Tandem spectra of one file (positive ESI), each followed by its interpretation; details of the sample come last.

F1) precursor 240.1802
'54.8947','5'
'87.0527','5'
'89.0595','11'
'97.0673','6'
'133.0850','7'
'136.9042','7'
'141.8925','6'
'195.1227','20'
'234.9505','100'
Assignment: Tentative composition C10H26NO5+. This spectrum alone may not be enough to confirm it. Retention 2.3 min.

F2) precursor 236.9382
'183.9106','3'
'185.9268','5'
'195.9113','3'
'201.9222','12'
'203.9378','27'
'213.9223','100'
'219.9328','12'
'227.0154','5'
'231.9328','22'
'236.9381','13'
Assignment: Reads as inorganic or metal-containing ion. (p = 0.80). Retention 1.0 min.

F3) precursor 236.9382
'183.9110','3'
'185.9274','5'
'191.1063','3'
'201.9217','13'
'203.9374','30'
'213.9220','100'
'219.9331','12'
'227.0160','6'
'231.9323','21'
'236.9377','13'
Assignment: Reads as inorganic or metal-containing ion. (p = 0.80). Retention 1.5 min.

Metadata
MS platform: Q Exactive
Run type: blank
Dataset: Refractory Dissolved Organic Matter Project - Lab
